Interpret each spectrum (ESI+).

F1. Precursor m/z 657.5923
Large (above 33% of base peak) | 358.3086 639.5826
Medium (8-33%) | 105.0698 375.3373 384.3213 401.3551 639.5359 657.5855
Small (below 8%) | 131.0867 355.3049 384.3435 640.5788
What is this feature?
Likely formula C42H76N2O3 ([M+H]+, ion C42H77N2O3+). Likely class: Fatty Acyls. RT = 11.0 min.
Peak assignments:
105.0698 = C8H9+
131.0867 = C10H11+
358.3086 = C24H40NO+
375.3373 = C24H43N2O+
401.3551 = C26H45N2O+
639.5826 = C42H75N2O2+ loss of H2O

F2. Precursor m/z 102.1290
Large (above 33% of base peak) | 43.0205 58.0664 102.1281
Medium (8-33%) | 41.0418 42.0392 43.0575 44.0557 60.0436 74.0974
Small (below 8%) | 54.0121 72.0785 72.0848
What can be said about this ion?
Likely formula C6H15N ([M+H]+, ion C6H16N+). Some main peaks are unassigned, so the spectrum may be mixed. RT = 11.1 min

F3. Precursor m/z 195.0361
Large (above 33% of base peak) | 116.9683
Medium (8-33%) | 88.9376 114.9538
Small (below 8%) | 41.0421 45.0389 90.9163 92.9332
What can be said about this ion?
Reads as inorganic or metal-containing ion. RT = 11.1 min

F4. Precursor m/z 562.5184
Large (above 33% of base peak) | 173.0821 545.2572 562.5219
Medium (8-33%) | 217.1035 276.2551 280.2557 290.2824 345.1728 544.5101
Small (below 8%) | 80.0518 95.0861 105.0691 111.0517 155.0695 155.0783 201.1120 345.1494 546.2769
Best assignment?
Best ion formula, uncertain: C36H68NO3+. This ion alone may not settle the call. RT = 11.1 min

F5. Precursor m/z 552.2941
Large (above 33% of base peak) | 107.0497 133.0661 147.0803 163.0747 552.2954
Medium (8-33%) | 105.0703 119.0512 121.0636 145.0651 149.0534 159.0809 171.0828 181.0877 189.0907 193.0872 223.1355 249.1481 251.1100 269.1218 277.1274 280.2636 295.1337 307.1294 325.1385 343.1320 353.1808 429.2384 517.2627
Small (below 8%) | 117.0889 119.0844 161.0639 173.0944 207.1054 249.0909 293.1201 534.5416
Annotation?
Best ion formula, uncertain: C32H42NO7+. RT = 11.0 min.
Peak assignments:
105.0703 = C8H9+
107.0497 = C7H7O+
119.0844 = C9H11+
133.0661 = C9H9O+
145.0651 = C10H9O+
147.0803 = C10H11O+
159.0809 = C11H11O+
163.0747 = C10H11O2+
181.0877 = C10H13O3+
189.0907 = C12H13O2+
193.0872 = C11H13O3+
223.1355 = C13H19O3+
249.0909 = C17H13O2+
249.1481 = C15H21O3+
277.1274 = C12H21O7+
280.2636 = C18H34NO+
293.1201 = C19H17O3+
295.1337 = C19H19O3+
517.2627 = C32H37O6+ loss of H2O + NH3
552.2954 = precursor

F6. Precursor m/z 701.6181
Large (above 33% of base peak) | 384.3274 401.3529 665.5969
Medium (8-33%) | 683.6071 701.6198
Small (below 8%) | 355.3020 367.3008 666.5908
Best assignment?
[M+H]+ of C44H80N2O4; a weak lead is CCCCCCC(O)CCCCCCCCCCC(=O)NCc1cccc(CNC(=O)CCCCCCCCCCC(O)CCCCCC)c1 or something close to it. RT = 11.0 min.
Possible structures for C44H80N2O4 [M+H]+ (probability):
CCCCCCC(O)CCCCCCCCCCC(=O)NCc1cccc(CNC(=O)CCCCCCCCCCC(O)CCCCCC)c1: 0.55
CCCCCCC(O)CCCCCCCCCCC(=O)NCc1ccc(CNC(=O)CCCCCCCCCCC(O)CCCCCC)cc1: 0.05
none of these: 0.40
Peak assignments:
355.3020 = C25H39O+
384.3274 = C26H42NO+
401.3529 = C26H45N2O+
665.5969 = C44H77N2O2+ loss of 2 H2O
683.6071 = C44H79N2O3+ loss of H2O
701.6198 = precursor

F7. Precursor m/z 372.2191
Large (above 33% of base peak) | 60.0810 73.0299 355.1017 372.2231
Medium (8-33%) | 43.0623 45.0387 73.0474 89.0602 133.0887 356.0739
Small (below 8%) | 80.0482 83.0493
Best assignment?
Small ions: 89.0602 C4H9O2+, 73.0299 C3H5O2+, 60.0810 C3H10N+. Often a marker: 89.0602 (polyethylene glycol unit); isomers are possible. No formula scored well. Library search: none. RT = 11.1 min

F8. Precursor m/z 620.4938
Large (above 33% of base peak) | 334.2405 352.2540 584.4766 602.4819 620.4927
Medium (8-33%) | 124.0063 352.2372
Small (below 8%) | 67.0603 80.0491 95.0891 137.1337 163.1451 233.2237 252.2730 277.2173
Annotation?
[M+H]+ of C34H69NO6S; a weak lead is Sulfobacin A, CC(C)CCCCCCCCCCCC(O)CC(=O)NC(CS(=O)(=O)O)C(O)CCCCCCCCCCCC(C)C or something close to it. Likely class: Fatty Acyls. RT = 11.1 min.
Possible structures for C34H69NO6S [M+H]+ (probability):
Sulfobacin A, CC(C)CCCCCCCCCCCC(O)CC(=O)NC(CS(=O)(=O)O)C(O)CCCCCCCCCCCC(C)C: 0.51
CCCCCCCCCCCCCCCC(O)C(=O)NC(CS(=O)(=O)O)C(O)CCCCCCCCCCCCCC: 0.09
none of these: 0.40
Peak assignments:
124.0063 = C2H6NO3S+
137.1337 = C10H17+
352.2540 = C17H38NO4S+
584.4766 = C34H66NO4S+ loss of 2 H2O
602.4819 = C34H68NO5S+ loss of H2O
620.4927 = precursor

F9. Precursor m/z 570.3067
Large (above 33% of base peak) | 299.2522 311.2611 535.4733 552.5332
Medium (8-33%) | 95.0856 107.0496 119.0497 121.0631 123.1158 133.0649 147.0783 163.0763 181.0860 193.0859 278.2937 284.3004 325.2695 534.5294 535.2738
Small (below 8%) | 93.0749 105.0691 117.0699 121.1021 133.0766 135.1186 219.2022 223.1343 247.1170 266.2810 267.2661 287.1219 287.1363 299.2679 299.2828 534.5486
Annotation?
Best ion formula, uncertain: C32H44NO8+. This ion alone may not settle the call. Some main peaks are unassigned, so the spectrum may be mixed. RT = 11.1 min

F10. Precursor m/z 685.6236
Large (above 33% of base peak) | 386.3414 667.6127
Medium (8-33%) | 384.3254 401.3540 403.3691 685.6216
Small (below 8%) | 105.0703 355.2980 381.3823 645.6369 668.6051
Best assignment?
Likely formula C44H80N2O3 ([M+H]+, ion C44H81N2O3+). Likely class: Fatty Acyls. RT = 11.0 min.
Possible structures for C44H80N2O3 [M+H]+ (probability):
CCCCCCCCCCCCCCCCCC(=O)NCc1cccc(CNC(=O)CCCCCCCCCCC(O)CCCCCC)c1: 0.23
CCCCCCCCCCCCCCCCCC(=O)NCc1cccc(CNC(=O)CCCCCCCCCCCCCCCCCO)c1 (in silico): 0.03
none of these: 0.74
Peak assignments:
105.0703 = C8H9+
381.3823 = C24H49N2O+
384.3254 = C26H42NO+
386.3414 = C26H44NO+
401.3540 = C26H45N2O+
403.3691 = C26H47N2O+
667.6127 = C44H79N2O2+ loss of H2O
685.6216 = precursor

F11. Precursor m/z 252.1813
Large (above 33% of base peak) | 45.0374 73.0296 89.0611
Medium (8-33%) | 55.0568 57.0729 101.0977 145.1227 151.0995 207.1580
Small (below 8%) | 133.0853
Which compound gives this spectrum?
[M+NH4]+ of C11H22O5; best candidate, uncertain: 2-[2-(2-butoxyethoxy)ethoxy]ethyl formate, CCCCOCCOCCOCCOC=O. Likely class: Carboxylic acids and derivatives. RT = 11.1 min.
Possible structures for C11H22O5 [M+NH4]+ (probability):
2-[2-(2-butoxyethoxy)ethoxy]ethyl formate, CCCCOCCOCCOCCOC=O: 0.60
none of these: 0.40
Peak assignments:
73.0296 = C3H5O2+ loss of C8H21NO3
89.0611 = C4H9O2+ loss of C7H17NO3
101.0977 = C6H13O+ loss of C5H13NO4
133.0853 = C6H13O3+ loss of C5H13NO2
145.1227 = C8H17O2+ loss of C3H9NO3
207.1580 = C10H23O4+ loss of CH3NO

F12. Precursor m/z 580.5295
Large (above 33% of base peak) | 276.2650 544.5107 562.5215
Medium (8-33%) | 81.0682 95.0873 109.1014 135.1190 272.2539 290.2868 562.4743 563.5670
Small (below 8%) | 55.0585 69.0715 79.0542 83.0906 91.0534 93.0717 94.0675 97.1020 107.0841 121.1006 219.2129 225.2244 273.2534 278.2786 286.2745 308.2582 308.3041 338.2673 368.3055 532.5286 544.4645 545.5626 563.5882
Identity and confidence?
Best ion formula, uncertain: C36H70NO4+. RT = 11.1 min.
Peak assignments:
93.0717 = C7H9+
95.0873 = C7H11+
97.1020 = C7H13+
109.1014 = C8H13+
219.2129 = C16H27+
286.2745 = C17H36NO2+
290.2868 = C20H36N+
308.2582 = C19H34NO2+
338.2673 = C20H36NO3+
544.5107 = C36H66NO2+ loss of 2 H2O
562.5215 = C36H68NO3+ loss of H2O

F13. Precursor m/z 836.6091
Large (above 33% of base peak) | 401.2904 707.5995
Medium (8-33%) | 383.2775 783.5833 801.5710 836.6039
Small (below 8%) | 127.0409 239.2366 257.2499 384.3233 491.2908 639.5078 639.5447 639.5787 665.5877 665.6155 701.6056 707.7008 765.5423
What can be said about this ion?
Best ion formula, uncertain: C44H86NO13+. Likely class: Saccharolipids. RT = 11.1 min.
Possible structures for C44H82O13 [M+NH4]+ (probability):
CCCCCCCCCCCCCCCC(=O)OCC1(OC2OC(CO)C(O)C(O)C2O)OC(CO)C(O)C1OC(=O)CCCCCCCCCCCCCCC: 0.07
2-O,3-O-dihexadecanoyl-alpha,alpha-trehalose, CCCCCCCCCCCCCCCC(=O)OC1C(OC2OC(CO)C(O)C(O)C2O)OC(CO)C(O)C1OC(=O)CCCCCCCCCCCCCCC: 0.06
CCCCCCCCCCCCCCCC(=O)OCC1OC(COC(=O)CCCCCCCCCCCCCCC)(OC2OC(CO)C(O)C(O)C2O)C(O)C1O: 0.05
CCCCCCCCCCCCCCCC(=O)OCC1OC(OC2(COC(=O)CCCCCCCCCCCCCCC)OC(CO)C(O)C2O)C(O)C(O)C1O: 0.05
CCCCCCCCCCCCCCCC(=O)OCC1OC(OC2(CO)OC(COC(=O)CCCCCCCCCCCCCCC)C(O)C2O)C(O)C(O)C1O: 0.04
none of these: 0.73
Peak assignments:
127.0409 = C6H7O3+
239.2366 = C16H31O+
257.2499 = C16H33O2+
401.2904 = C22H41O6+
491.2908 = C24H43O10+
639.5078 = C34H71O10+ loss of C10H15NO3
665.6155 = C42H81O5+ loss of C2H5NO8
707.5995 = C40H83O9+ loss of C4H3NO4
783.5833 = C41H83O13+ loss of C3H3N
801.5710 = C44H81O12+ loss of H2O + NH3
836.6039 = precursor

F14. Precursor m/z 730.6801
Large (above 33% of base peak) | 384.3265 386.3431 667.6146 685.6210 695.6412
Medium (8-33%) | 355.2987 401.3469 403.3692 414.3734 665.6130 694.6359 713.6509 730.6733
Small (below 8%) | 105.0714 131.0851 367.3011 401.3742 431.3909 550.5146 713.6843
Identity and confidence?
Mass differences fit NH3 to 713.6509, H2O + NH3 to 695.6412, C2H7N to 685.6210. No formula scored well. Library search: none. RT = 11.0 min

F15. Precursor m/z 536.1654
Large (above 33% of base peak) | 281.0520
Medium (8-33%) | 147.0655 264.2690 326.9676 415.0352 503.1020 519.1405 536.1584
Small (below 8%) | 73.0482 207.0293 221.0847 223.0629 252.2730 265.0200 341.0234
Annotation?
Reads as siloxane background ion. RT = 11.1 min

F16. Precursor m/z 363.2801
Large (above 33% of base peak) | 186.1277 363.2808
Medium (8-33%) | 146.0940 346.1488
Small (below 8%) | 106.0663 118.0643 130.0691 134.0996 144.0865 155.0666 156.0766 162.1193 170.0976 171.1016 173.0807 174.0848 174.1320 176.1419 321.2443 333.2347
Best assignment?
[M+H]+ of C25H34N2; best candidate, uncertain: Bis(2,6-diisopropylphenyl)carbodiimide, CC(C)c1cccc(C(C)C)c1N=C=Nc1c(C(C)C)cccc1C(C)C. A better scan would help confirm this. RT = 11.1 min.
Possible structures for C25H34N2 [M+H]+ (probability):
Bis(2,6-diisopropylphenyl)carbodiimide, CC(C)c1cccc(C(C)C)c1N=C=Nc1c(C(C)C)cccc1C(C)C: 0.66
N,N'-bis[2,3-di(propan-2-yl)phenyl]methanediimine, CC(C)c1cccc(N=C=Nc2cccc(C(C)C)c2C(C)C)c1C(C)C: 0.03
CC(C)c1ccc(N=C=Nc2c(C(C)C)cccc2C(C)C)c(C(C)C)c1: 0.03
none of these: 0.28
Peak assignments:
106.0663 = C7H8N+
118.0643 = C8H8N+
170.0976 = C12H12N+ loss of C13H23N
186.1277 = C13H16N+ loss of C12H19N
333.2347 = C23H29N2+ loss of C2H6
363.2808 = precursor

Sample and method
Source given for the study: unidentified soil organisms
MS platform: TripleTOF 5600
Run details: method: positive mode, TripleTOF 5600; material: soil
Study: Nitrogen deposition soil samples
